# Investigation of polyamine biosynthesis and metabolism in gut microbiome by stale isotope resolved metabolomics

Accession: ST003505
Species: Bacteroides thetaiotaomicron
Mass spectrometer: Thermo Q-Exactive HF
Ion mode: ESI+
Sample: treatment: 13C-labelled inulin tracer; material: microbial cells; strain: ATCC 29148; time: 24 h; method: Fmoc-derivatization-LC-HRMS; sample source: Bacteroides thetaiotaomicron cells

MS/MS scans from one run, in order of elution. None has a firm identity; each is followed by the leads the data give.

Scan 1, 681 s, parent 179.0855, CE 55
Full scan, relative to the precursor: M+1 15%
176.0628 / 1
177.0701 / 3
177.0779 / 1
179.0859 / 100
Ion formula C14H11+; adduct and structure open.

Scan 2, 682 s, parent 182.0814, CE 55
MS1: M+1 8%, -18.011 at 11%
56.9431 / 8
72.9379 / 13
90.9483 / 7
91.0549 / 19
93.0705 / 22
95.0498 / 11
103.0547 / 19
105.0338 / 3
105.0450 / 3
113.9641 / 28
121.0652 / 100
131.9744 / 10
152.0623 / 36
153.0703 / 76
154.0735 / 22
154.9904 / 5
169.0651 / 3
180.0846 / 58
Ion formula C9H12NO3+; adduct and structure open.

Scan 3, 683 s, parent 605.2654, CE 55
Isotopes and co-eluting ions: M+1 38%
84.0814 / 16 = C5H10N+
98.0968 / 7 = C6H12N+
178.0780 / 56 = C14H10+•
179.0858 / 100 = C14H11+
180.0890 / 7
202.8971 / 10
304.8693 / 6
[M+H]+ of C37H36N2O6; a weak lead is CN(C(=O)OCC1c2ccccc2-c2ccccc21)C(CCCCNC(=O)OCC1c2ccccc2-c2ccccc21)C(=O)O or something close to it. (p = 0.51).
Structure candidates for C37H36N2O6 [M+H]+, most likely first: 0.41 CN(C(=O)OCC1c2ccccc2-c2ccccc21)C(CCCCNC(=O)OCC1c2ccccc2-c2ccccc21)C(=O)O; 0.04 CN(CCCCC(NC(=O)OCC1c2ccccc2-c2ccccc21)C(=O)O)C(=O)OCC1c2ccccc2-c2ccccc21 (in silico); 0.55 not listed

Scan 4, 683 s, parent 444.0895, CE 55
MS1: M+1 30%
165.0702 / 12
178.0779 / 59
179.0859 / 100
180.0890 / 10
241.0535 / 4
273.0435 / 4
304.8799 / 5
No confident formula. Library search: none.

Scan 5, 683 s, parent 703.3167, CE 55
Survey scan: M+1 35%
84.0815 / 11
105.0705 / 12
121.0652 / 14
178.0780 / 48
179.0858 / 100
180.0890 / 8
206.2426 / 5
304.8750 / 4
Low-mass fragments fit 121.0652 C8H9O+, 105.0705 C8H9+, 84.0815 C5H10N+. No confident formula. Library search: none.

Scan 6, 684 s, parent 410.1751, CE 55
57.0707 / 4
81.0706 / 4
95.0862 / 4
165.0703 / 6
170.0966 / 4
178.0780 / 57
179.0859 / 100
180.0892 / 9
Candidate ion formulas, none certain: C27H24NO3+ 0.80. Top candidate: [M+H]+ of C27H23NO3. If C27H24NO3+: fragment formulas: 179.0859 C14H11+, 170.0966 C12H12N+, 165.0703 C13H9+, 95.0862 C7H11+. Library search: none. The spectrum may be mixed.

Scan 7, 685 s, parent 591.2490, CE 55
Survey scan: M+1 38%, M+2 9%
84.0814 / 21 = C5H10N+
178.0779 / 48 = C14H10+•
179.0858 / 100 = C14H11+
180.0891 / 8
Tentative composition C36H35N2O6+. (p = 0.87)

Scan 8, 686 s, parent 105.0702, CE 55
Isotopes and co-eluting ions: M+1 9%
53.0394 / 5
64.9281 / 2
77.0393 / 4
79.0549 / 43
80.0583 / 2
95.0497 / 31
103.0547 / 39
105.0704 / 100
Ion formula C8H9+; adduct and structure open.

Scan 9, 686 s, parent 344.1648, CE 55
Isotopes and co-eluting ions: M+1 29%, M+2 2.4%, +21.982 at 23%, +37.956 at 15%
56.9656 / 4
65.8933 / 3
65.9079 / 3
105.0704 / 17 = C8H9+
111.0082 / 6
120.0812 / 13 = C8H10N+
139.0028 / 7
165.0701 / 100 = C13H9+
166.0734 / 25
167.0060 / 4
171.0143 / 13
172.9066 / 3
178.0779 / 67 = C14H10+•
179.0859 / 97 = C14H11+
180.0891 / 5
230.2516 / 3
302.9863 / 4
304.8765 / 5
C23H22NO2+; most likely C23H21NO2 as [M+H]+. No structure assigned. (p = 0.75)

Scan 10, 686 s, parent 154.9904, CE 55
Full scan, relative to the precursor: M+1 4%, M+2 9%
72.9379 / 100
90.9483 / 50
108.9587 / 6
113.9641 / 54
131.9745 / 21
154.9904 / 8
Reads as inorganic or metal-containing ion. (p = 0.80)

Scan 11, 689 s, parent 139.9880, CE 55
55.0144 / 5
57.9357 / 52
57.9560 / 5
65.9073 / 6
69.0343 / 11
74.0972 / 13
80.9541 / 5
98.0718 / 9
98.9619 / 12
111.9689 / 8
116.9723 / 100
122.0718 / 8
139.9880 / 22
Reads as inorganic or metal-containing ion. (p = 0.80)

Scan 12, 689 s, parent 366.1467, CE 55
55.0551 / 49 = C4H7+
57.0708 / 68 = C4H9+
67.0549 / 50 = C5H7+
69.0706 / 80 = C5H9+
79.0550 / 32 = C6H7+
81.0705 / 56 = C6H9+
83.0862 / 35 = C6H11+
91.0549 / 22 = C7H7+
93.0705 / 36 = C7H9+
95.0496 / 35 = C6H7O+
95.0861 / 69 = C7H11+
97.0652 / 22 = C6H9O+
107.0861 / 24 = C8H11+
119.0858 / 25 = C9H11+
121.1015 / 27 = C9H13+
131.0858 / 21 = C10H11+
178.0775 / 71 = C14H10+•
179.0863 / 100 = C14H11+
C23H21NNaO2+; most likely C23H21NO2 as [M+Na]+. No structure assigned. This ion alone may not settle the call. (p = 0.71) The spectrum may be mixed.

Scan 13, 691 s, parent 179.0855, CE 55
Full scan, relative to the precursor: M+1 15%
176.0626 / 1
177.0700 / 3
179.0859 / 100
Ion formula C14H11+; adduct and structure open.

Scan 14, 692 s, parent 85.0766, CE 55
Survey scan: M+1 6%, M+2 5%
56.0503 / 14 = C3H6N+ (loss of CH3N)
56.9657 / 24
58.0660 / 23 = C3H8N+ (loss of HCN)
63.9713 / 9
67.0204 / 10
67.0550 / 14
68.0502 / 28 = C4H6N+ (loss of NH3)
85.0766 / 100 = C4H9N2+ precursor
C4H9N2+; most likely C4H8N2 as [M+H]+. No structure assigned. (p = 0.79).
Structure candidates for C4H8N2 [M+H]+, most likely first: 0.22 Dimethylaminoacetonitrile, CN(C)CC#N; 0.06 2-methyl-4,5-dihydro-1H-imidazole, CC1=NCCN1; 0.72 not listed

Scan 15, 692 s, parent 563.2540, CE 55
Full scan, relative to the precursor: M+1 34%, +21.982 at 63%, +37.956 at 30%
84.0813 / 12 = C5H10N+
178.0778 / 43 = C14H10+•
179.0858 / 100 = C14H11+
180.0890 / 13
Tentative composition C35H35N2O5+. (p = 0.77)

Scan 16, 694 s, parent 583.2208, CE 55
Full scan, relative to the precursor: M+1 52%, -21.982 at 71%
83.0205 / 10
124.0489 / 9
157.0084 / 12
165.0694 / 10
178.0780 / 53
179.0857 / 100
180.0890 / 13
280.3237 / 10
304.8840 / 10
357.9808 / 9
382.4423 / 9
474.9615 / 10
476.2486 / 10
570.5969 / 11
No confident formula. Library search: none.

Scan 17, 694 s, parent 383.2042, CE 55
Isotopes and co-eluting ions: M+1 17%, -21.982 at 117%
81.0706 / 12 = C6H9+
83.0864 / 5 = C6H11+
84.0817 / 6
95.0861 / 13 = C7H11+
105.0703 / 6 = C8H9+
107.0861 / 10 = C8H11+
119.0861 / 8 = C9H11+
121.1016 / 9 = C9H13+
132.9954 / 5
133.1014 / 5 = C10H13+
144.0810 / 28
156.0811 / 13
165.0706 / 7 = C13H9+
178.0780 / 53 = C14H10+•
179.0858 / 100 = C14H11+
180.0894 / 6
304.8763 / 8
375.2922 / 5
Tentatively Tributyl citrate, CCCCOC(=O)CC(O)(CC(=O)OCCCC)C(=O)OCCCC (C18H32O7, [M+Na]+). This ion alone may not settle the call. (p = 0.69)

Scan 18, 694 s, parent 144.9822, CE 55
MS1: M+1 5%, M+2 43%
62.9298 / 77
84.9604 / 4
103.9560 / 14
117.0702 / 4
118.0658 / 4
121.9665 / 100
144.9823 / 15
Reads as inorganic or metal-containing ion. (p = 0.80)

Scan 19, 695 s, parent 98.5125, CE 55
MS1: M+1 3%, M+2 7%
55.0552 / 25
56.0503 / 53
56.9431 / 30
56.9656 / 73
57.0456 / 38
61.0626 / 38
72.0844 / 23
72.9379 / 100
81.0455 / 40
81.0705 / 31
No confident formula. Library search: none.

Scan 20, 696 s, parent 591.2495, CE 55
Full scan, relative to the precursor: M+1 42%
84.0814 / 22 = C5H10N+
178.0779 / 56 = C14H10+•
179.0858 / 100 = C14H11+
180.0889 / 11
Tentative composition C36H35N2O6+. Class: Fluorenes. (p = 0.87)

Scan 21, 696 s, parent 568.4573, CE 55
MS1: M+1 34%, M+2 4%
57.0707 / 14 = C4H9+
58.0660 / 3
62.0609 / 5 = C2H8NO+
67.0550 / 8 = C5H7+
71.0863 / 7 = C5H11+
79.0550 / 6 = C6H7+
81.0706 / 45 = C6H9+
83.0862 / 3
84.0814 / 32 = C5H10N+
85.1019 / 4
95.0861 / 13 = C7H11+
102.0918 / 100 = C5H12NO+
123.1172 / 24 = C9H15+
128.1073 / 7 = C7H14NO+
311.2946 / 86
312.2980 / 9
368.3531 / 7 = C23H46NO2+
C33H62NO6+; most likely C33H61NO6 as [M+H]+. No structure assigned. (p = 0.75).
Structure candidates for C33H61NO6 [M+H]+, most likely first: 0.13 CCCCCCCCCCCCCCCCCC(=O)OCCN1C(C)(C)CC(OC(=O)CCC(=O)O)CC1(C)C (in silico); 0.87 not listed

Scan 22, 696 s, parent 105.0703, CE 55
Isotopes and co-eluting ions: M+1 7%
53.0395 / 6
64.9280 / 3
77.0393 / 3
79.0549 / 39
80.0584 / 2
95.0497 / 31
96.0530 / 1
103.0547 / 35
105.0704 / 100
Ion formula C8H9+; adduct and structure open.

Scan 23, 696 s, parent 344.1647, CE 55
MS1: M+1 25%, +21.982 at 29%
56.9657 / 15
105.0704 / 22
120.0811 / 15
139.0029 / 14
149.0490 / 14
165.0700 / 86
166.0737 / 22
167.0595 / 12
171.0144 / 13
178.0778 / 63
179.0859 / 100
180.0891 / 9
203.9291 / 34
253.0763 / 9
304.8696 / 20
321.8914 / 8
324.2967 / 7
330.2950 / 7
Low-mass fragments fit 120.0811 C8H10N+, 105.0704 C8H9+. No confident formula. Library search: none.

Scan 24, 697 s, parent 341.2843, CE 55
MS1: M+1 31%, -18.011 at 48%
67.0551 / 27 = C5H7+
81.0706 / 48 = C6H9+
93.0373 / 51
93.0705 / 39 = C7H9+
95.0861 / 46 = C7H11+
105.0704 / 34 = C8H9+
107.0861 / 32 = C8H11+
109.1017 / 29 = C8H13+
119.0858 / 32 = C9H11+
121.1017 / 28 = C9H13+
133.1014 / 34 = C10H13+
135.1171 / 33 = C10H15+
147.1169 / 34 = C11H15+
159.1170 / 44 = C12H15+
179.0860 / 30
203.9930 / 27
326.1094 / 74
339.1170 / 100
Ion formula C24H37O+; adduct and structure open. (p = 0.96).
Structure candidates for C24H36O [M+H]+, most likely first: 0.11 C#CCC(C)C1CCC2C3CC=C4CC(O)CCC4(C)C3CCC12C; 0.89 not listed

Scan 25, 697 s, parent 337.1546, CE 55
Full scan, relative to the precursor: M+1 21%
55.0551 / 8 = C4H7+
69.0707 / 5 = C5H9+
81.0707 / 6 = C6H9+
83.0863 / 3
95.0863 / 3
98.0606 / 7 = C5H8NO+
178.0779 / 71 = C14H10+•
179.0858 / 100 = C14H11+
180.0889 / 7
202.2312 / 10
304.8727 / 7
Tentative composition C20H21N2O3+. (p = 0.51)
